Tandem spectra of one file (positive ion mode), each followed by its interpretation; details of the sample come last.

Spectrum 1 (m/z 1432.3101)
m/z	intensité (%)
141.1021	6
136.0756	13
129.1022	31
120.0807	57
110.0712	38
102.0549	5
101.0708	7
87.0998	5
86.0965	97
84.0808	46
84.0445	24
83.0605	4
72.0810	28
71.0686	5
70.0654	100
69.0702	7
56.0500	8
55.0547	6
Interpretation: Fragments with one fitting formula: 141.1021 C7H13N2O+, 136.0756 C8H10NO+, 129.1022 C6H13N2O+, 120.0807 C8H10N+, 110.0712 C5H8N3+, 101.0708 C4H9N2O+, 86.0965 C5H12N+, 84.0808 C5H10N+, 84.0445 C4H6NO+, 72.0810 C4H10N+, 70.0654 C4H8N+, 69.0702 C5H9+. Retention time: 279 s.

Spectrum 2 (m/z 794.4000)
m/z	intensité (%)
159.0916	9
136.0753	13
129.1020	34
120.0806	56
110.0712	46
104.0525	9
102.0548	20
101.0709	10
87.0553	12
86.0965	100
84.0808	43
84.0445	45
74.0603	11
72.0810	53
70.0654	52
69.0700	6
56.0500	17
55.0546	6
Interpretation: Fragments with one fitting formula: 159.0916 C10H11N2+, 136.0753 C8H10NO+, 129.1020 C6H13N2O+, 120.0806 C8H10N+, 110.0712 C5H8N3+, 102.0548 C4H8NO2+, 101.0709 C4H9N2O+, 87.0553 C3H7N2O+, 86.0965 C5H12N+, 84.0808 C5H10N+, 84.0445 C4H6NO+, 74.0603 C3H8NO+, 72.0810 C4H10N+, 70.0654 C4H8N+, 69.0700 C5H9+, 55.0546 C4H7+. Retention time: 275 s.

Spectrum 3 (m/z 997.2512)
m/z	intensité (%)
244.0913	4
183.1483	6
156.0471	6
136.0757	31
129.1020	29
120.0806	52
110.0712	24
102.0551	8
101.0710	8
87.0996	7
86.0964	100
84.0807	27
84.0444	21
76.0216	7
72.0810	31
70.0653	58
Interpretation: Fragments with one fitting formula: 136.0757 C8H10NO+, 129.1020 C6H13N2O+, 120.0806 C8H10N+, 110.0712 C5H8N3+, 102.0551 C4H8NO2+, 101.0710 C4H9N2O+, 86.0964 C5H12N+, 84.0807 C5H10N+, 84.0444 C4H6NO+, 72.0810 C4H10N+, 70.0653 C4H8N+. Retention time: 325 s.

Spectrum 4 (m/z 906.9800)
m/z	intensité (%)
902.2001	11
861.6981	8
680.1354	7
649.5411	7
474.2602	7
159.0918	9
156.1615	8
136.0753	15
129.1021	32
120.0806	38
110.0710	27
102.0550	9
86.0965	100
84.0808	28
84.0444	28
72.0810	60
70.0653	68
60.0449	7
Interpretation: Fragments with one fitting formula: 159.0918 C10H11N2+, 136.0753 C8H10NO+, 129.1021 C6H13N2O+, 120.0806 C8H10N+, 110.0710 C5H8N3+, 102.0550 C4H8NO2+, 86.0965 C5H12N+, 84.0808 C5H10N+, 84.0444 C4H6NO+, 72.0810 C4H10N+, 70.0653 C4H8N+. Retention time: 310 s.

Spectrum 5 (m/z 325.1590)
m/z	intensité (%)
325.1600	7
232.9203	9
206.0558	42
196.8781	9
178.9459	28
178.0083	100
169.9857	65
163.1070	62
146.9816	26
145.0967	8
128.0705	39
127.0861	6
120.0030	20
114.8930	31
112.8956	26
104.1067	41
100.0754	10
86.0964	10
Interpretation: Mass differences fit C6H10O5 to 163.1070. Fragments with one fitting formula: 145.0967 C6H13N2O2+, 128.0705 C6H10NO2+, 127.0861 C6H11N2O+, 104.1067 C5H14NO+, 100.0754 C5H10NO+, 86.0964 C5H12N+. Retention time: 15 s.

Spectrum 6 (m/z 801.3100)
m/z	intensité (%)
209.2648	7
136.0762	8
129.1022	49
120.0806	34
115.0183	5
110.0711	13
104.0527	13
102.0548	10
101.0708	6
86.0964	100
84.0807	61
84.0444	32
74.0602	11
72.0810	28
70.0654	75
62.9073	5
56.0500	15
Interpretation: Fragments with one fitting formula: 129.1022 C6H13N2O+, 120.0806 C8H10N+, 110.0711 C5H8N3+, 102.0548 C4H8NO2+, 101.0708 C4H9N2O+, 86.0964 C5H12N+, 84.0807 C5H10N+, 84.0444 C4H6NO+, 74.0602 C3H8NO+, 72.0810 C4H10N+, 70.0654 C4H8N+. Retention time: 250 s.

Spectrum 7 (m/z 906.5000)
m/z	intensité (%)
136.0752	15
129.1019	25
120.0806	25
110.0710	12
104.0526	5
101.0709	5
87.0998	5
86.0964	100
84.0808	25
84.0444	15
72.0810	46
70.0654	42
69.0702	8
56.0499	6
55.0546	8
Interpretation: Fragments with one fitting formula: 136.0752 C8H10NO+, 129.1019 C6H13N2O+, 120.0806 C8H10N+, 110.0710 C5H8N3+, 101.0709 C4H9N2O+, 86.0964 C5H12N+, 84.0808 C5H10N+, 84.0444 C4H6NO+, 72.0810 C4H10N+, 70.0654 C4H8N+, 69.0702 C5H9+, 55.0546 C4H7+. Retention time: 331 s.

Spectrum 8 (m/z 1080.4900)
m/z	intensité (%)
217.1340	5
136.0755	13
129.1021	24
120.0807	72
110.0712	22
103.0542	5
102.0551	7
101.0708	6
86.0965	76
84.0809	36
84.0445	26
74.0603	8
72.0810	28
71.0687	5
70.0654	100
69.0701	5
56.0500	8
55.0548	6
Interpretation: Fragments with one fitting formula: 136.0755 C8H10NO+, 129.1021 C6H13N2O+, 120.0807 C8H10N+, 110.0712 C5H8N3+, 102.0551 C4H8NO2+, 101.0708 C4H9N2O+, 86.0965 C5H12N+, 84.0809 C5H10N+, 84.0445 C4H6NO+, 74.0603 C3H8NO+, 72.0810 C4H10N+, 70.0654 C4H8N+, 69.0701 C5H9+. Retention time: 277 s.

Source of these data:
Sample origin: Mus musculus
MS platform: Q Exactive
Preparation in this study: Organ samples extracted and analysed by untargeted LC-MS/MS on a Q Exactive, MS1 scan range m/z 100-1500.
Sample: material: lung; sex: female
Title: ABX 3D Mouse Plates 22-28
Tags: 3DMouse
MassIVE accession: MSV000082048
